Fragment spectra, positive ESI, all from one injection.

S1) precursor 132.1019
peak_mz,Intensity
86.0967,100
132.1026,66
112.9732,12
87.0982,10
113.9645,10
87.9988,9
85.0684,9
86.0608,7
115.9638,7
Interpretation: [M+H]+ of C6H13NO2; a weak lead is Leucine, CC(C)CC(N)C(=O)O or something close to it. It comes off at 7.2 min.
Possible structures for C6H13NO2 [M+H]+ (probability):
- Leucine, CC(C)CC(N)C(=O)O: 0.60
- Isoleucine, CCC(C)C(N)C(=O)O: 0.07
- not listed: 0.33
Peak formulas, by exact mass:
- 86.0608 = C4H8NO+ (C2H6O lost)
- 86.0967 = C5H12N+ (CH2O2 lost)
- 132.1026 = C6H14NO2+ precursor

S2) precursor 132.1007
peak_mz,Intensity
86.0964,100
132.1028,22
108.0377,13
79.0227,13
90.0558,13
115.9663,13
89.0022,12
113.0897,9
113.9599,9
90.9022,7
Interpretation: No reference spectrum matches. No formula scored well. It comes off at 7.9 min.

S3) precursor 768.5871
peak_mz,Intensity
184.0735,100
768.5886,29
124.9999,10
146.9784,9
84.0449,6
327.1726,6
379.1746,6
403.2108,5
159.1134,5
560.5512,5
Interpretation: Likely the lipid PC O-36:4 (C44H82NO7P, [M+H]+). It comes off at 8.2 min.
Peak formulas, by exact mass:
- 84.0449 = C4H6NO+
- 124.9999 = C2H6O4P+
- 184.0735 = C5H15NO4P+
- 768.5886 = C44H83NO7P+ precursor

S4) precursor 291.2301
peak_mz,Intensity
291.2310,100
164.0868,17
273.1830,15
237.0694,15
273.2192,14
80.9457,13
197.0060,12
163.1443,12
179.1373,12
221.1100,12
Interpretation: Ion formula probably C19H31O2+. This scan alone may not settle the call. It comes off at 8.2 min.

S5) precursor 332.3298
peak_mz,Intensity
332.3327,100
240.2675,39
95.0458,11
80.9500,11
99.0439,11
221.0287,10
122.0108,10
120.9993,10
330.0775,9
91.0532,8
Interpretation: [M]+ of C23H42N; a weak lead is Benzyl-dimethyl-tetradecylammonium, CCCCCCCCCCCCCC[N+](C)(C)Cc1ccccc1 or something close to it. It comes off at 8.4 min.

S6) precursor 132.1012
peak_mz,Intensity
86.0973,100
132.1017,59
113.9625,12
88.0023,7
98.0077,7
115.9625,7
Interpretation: Ion C6H14NO2+, likely [M+H]+ of C6H13NO2; structure open. This scan alone may not settle the call. It comes off at 8.5 min.
Possible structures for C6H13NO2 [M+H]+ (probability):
- Leucine, CC(C)CC(N)C(=O)O: 0.27
- not listed: 0.73
Peak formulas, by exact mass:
- 86.0973 = C5H12N+ (CH2O2 lost)
- 132.1017 = C6H14NO2+ precursor

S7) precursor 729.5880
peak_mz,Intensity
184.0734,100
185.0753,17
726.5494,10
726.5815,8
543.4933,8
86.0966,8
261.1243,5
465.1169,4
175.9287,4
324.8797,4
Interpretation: Likely the lipid SM 36:2;O2 (C41H81N2O6P, [M+H]+). It comes off at 9.0 min.
Peak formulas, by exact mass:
- 86.0966 = C5H12N+
- 184.0734 = C5H15NO4P+

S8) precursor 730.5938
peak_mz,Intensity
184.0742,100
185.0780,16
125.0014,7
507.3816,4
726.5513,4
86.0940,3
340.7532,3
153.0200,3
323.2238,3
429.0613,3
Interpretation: A weak lead: SM 36:2;O2, C41H81N2O6P, [M+H]+. The selected precursor is its M+1 isotope peak. It comes off at 9.0 min.

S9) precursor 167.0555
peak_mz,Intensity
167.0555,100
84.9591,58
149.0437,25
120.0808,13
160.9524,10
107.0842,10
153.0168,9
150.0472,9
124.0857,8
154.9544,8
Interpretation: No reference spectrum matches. No formula scored well. Losses from the precursor: H2O to 149.0437. It comes off at 9.6 min.

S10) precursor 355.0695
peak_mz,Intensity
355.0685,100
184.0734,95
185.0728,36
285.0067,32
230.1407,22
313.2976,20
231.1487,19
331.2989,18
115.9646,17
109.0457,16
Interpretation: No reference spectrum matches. No formula scored well. It comes off at 9.8 min.

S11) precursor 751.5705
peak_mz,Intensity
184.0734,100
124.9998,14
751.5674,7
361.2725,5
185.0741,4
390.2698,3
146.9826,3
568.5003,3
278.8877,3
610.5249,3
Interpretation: A weak lead: SM 38:5;O2, C43H79N2O6P, [M+H]+. This scan alone may not settle the call. It comes off at 9.9 min.
Peak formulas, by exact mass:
- 124.9998 = C2H6O4P+
- 184.0734 = C5H15NO4P+
- 361.2725 = C23H37O3+
- 751.5674 = C43H80N2O6P+ precursor

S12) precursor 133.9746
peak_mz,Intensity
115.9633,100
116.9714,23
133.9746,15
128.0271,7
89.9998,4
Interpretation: Reads as inorganic or metal-containing ion. It comes off at 10.5 min.

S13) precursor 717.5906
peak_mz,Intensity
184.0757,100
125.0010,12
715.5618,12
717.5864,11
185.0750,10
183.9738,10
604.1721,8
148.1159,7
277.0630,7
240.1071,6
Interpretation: Likely the lipid SM 35:1;O2 (C40H81N2O6P, [M+H]+). It comes off at 10.6 min.
Peak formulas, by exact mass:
- 184.0757 = C12H10NO+
- 717.5864 = C40H82N2O6P+ precursor

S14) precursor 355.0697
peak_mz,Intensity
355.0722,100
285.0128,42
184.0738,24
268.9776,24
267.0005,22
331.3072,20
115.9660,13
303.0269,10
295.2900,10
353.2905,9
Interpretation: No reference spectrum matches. No formula scored well. It comes off at 10.7 min.

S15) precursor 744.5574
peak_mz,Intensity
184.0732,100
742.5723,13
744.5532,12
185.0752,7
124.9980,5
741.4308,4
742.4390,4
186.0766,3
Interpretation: The ion is C41H79NO8P+. Class: Glycerophospholipids. This scan alone may not settle the call. It comes off at 10.9 min.
Peak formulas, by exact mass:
- 184.0732 = C5H15NO4P+
- 744.5532 = C41H79NO8P+ precursor

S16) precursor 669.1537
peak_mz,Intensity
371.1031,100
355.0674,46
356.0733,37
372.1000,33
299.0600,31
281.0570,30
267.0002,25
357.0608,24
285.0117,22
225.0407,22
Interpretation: Reads as siloxane background ion. This scan alone may not settle the call. It comes off at 10.9 min.

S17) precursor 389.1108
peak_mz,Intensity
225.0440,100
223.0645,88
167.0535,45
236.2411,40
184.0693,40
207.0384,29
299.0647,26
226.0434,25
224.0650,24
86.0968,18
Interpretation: Ion formula probably C20H16F3N2O3+. It comes off at 11.6 min.
Peak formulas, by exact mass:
- 167.0535 = C9H7F2N+•
- 184.0693 = C10H10F2O+•
- 207.0384 = C7H6F3N2O2+ (C13H10O lost)
- 223.0645 = C11H10FNO3+•
- 299.0647 = C13H10F3N2O3+ (C7H6 lost)

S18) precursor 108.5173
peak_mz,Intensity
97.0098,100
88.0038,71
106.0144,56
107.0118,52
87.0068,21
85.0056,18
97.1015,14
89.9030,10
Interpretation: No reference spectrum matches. No formula scored well. It comes off at 11.6 min.

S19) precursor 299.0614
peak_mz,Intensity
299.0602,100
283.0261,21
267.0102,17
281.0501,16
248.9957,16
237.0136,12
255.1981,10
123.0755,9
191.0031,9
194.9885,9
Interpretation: Ion formula probably C20H12OP+. May be an in-source fragment. It comes off at 11.8 min.

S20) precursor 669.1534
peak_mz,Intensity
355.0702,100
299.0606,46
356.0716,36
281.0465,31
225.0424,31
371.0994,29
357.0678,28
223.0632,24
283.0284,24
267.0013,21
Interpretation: Reads as siloxane background ion. This scan alone may not settle the call. It comes off at 12.2 min.

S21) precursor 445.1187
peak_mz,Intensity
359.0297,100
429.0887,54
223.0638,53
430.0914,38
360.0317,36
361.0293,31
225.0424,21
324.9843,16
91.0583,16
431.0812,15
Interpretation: Reads as siloxane background ion. It comes off at 12.2 min.

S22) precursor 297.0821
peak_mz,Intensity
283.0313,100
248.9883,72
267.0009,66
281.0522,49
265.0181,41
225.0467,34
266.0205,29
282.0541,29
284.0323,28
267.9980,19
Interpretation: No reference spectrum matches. No formula scored well. It comes off at 12.3 min.

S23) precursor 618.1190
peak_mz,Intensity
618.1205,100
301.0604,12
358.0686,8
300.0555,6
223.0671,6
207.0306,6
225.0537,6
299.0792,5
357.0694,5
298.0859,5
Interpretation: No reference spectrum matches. No formula scored well. It comes off at 12.6 min.

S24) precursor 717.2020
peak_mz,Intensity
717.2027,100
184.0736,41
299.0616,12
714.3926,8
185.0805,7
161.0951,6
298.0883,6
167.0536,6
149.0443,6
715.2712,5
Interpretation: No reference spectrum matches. No formula scored well. It comes off at 12.8 min.

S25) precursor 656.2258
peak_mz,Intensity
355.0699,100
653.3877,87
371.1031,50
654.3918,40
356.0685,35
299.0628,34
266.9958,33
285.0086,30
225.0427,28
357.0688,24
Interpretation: Reads as siloxane background ion. It comes off at 13.0 min.

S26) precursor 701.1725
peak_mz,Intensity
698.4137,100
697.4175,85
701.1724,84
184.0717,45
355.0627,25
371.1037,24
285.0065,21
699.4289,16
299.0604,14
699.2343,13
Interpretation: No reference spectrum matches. No formula scored well. It comes off at 13.1 min.

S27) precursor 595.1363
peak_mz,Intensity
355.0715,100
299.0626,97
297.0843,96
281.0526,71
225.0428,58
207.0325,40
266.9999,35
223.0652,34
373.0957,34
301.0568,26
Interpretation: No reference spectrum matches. No formula scored well. It comes off at 13.4 min.

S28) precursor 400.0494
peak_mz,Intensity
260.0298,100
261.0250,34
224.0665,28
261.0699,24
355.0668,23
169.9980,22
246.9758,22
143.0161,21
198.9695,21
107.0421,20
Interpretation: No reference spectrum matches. No formula scored well. It comes off at 14.0 min.

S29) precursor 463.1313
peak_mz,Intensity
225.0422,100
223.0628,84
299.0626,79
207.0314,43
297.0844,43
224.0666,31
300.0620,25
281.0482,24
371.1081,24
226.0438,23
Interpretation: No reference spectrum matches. No formula scored well. It comes off at 14.2 min.

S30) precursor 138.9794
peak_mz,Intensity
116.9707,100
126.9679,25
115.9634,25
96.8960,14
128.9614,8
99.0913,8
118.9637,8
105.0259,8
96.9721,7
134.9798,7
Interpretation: Reads as inorganic or metal-containing ion. It comes off at 14.8 min.

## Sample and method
Mass spectrometer: maXis 4G
This injection: run type: blank
Study: Nobel twin study blood plasma
Tags: blood, serum, twins, NAFLD, Cirrhosis
